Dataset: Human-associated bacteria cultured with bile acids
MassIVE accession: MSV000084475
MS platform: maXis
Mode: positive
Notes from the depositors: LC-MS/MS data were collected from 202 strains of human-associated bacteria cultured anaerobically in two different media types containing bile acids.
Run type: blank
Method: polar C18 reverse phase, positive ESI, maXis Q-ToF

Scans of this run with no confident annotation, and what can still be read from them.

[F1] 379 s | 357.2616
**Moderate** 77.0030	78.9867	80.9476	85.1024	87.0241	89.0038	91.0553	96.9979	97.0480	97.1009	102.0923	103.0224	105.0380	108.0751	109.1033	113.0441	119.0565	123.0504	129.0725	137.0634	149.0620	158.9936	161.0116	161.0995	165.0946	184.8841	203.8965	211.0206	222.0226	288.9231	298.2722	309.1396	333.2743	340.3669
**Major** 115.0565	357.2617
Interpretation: By mass alone: 102.0923 C5H12NO+, 97.1009 C7H13+. Formula: undetermined. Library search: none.

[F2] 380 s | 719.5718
**Minor** 202.9191	322.8636	380.2519	388.8768	467.8056	579.5392	602.9705	677.3970
**Moderate** 86.0996	90.9785	97.1011 [C7H13+]	128.9540	174.9526	242.9437	310.9287	326.9237	327.0894	342.9575	355.1902	375.2250	377.2038	379.8987	388.8539	392.8177	400.8514	413.0351	458.8224	531.2342	592.2515	666.4717	719.5808
**Major** 184.0736 [C5H15NO4P+]
Interpretation: Ion formula probably C39H80N2O7P+. Confidence 0.64.

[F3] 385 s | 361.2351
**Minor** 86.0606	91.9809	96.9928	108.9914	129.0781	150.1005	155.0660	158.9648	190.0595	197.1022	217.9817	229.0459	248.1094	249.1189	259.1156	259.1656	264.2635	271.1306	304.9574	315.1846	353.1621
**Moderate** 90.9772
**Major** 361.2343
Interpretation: Ion formula probably C20H34NaO4+. This scan alone may not settle the call.

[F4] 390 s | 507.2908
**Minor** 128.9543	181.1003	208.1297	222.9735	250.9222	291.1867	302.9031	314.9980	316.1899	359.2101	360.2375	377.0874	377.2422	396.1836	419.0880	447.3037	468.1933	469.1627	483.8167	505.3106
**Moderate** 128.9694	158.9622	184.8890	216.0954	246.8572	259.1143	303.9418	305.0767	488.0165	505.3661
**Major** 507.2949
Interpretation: Ion formula probably C26H44NaO8+. This scan alone may not settle the call.

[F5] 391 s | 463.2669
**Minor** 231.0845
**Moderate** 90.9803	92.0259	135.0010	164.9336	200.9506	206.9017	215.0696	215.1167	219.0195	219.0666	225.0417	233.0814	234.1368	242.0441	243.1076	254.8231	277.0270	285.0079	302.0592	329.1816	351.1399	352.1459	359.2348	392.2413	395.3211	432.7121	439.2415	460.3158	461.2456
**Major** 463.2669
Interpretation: Ion formula probably C24H40NaO7+. This scan alone may not settle the call.

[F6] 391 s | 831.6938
**Minor** 86.0956	124.9985	140.0706 [C7H10NO2+]	245.1559	252.8772	270.0183	284.2929	306.9787	350.8246	362.8521	362.9202	420.1149	451.1273	595.3337	689.6187 [C41H86O5P+ (loss of C6H10N2O2)]	694.9982	714.5097	749.0250	814.7072	831.6867 [C47H96N2O7P+ (precursor)]
**Moderate** 158.9639	185.0785	216.9218	216.9434	226.9532	285.9013	352.9117	422.9548
**Major** 184.0734 [C5H15NO4P+]
Interpretation: Ion formula probably C47H96N2O7P+. Class: Glycerophospholipids. Confidence 0.74.

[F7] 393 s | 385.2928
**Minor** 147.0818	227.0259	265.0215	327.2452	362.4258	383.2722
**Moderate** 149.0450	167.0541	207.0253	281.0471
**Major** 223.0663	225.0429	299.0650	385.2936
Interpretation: Likely siloxane background ion. Confidence 0.95.

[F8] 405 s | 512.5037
**Minor** 95.0856	228.2318	262.8652	283.2117	312.2983
**Moderate** 102.0925	184.8836	257.2649	274.2741 [C16H36NO2+]	284.2636	512.5050 [C32H66NO3+ (precursor)]
**Major** 256.2628 [C16H34NO+]	283.2632 [C18H35O2+]
Interpretation: The ion is C32H66NO3+. This scan alone may not settle the call. Confidence 0.94.

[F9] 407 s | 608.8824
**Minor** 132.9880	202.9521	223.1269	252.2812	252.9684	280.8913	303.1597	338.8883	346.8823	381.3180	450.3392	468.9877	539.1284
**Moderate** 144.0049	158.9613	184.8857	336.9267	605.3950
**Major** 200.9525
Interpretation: Likely inorganic or metal-containing ion. Confidence 0.65.

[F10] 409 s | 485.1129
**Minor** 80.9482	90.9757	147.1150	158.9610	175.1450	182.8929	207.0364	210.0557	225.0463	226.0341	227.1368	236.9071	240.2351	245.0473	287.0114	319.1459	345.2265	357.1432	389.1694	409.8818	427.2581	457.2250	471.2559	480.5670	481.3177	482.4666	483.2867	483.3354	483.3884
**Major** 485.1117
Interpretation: The ion is C23H21F3N2NaO3S+. This ion alone may not settle the call.

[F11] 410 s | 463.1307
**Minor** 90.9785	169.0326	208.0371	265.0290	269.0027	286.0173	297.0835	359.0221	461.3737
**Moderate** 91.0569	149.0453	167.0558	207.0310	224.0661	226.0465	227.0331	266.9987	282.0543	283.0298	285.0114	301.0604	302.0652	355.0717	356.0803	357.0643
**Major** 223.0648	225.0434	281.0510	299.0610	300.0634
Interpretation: Formula: undetermined. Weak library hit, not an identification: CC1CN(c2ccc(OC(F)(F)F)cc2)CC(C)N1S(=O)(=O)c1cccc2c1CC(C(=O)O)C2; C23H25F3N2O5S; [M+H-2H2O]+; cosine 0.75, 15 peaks.

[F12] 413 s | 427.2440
**Minor** 168.9893	191.0257	197.9276	222.9079	253.8347	315.1125	319.2955	391.2000	425.2675	425.3102
**Moderate** 96.0883	98.1028	109.1029	137.0578 [C6H10NaO2+]	158.9999	167.1036 [C8H16NaO2+]	168.1064	170.0358	184.8879	189.0174	201.0712	226.9522	227.0381	253.0936	258.8822	301.1410 [C16H22NaO4+ (loss of C8H14O)]	355.1049	371.2444
**Major** 90.9782 [C3NaO2+]	158.9642	427.2486 [C24H36NaO5+ (precursor)]
Interpretation: Ion formula probably C24H36NaO5+. This scan alone may not settle the call. Confidence 0.77.

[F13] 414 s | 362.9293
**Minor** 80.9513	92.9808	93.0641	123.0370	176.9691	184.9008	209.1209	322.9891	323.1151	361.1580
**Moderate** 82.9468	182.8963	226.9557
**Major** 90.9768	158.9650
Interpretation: Reads as salt cluster ion (C5H5O10Na6+). Confidence 0.94.

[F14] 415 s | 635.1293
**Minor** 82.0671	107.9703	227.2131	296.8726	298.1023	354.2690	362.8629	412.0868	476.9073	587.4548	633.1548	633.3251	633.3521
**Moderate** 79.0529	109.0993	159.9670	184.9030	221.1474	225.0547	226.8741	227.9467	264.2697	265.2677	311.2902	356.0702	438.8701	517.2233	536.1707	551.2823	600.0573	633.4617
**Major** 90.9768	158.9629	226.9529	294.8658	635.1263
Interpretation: Likely inorganic or metal-containing ion. This scan alone may not settle the call. Confidence 0.76.

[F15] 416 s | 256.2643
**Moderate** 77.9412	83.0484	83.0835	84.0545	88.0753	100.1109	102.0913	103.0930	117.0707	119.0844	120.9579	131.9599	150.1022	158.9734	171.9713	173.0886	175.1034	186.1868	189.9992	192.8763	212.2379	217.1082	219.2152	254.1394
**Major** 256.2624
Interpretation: The ion is C16H34NO+. This scan alone may not settle the call.
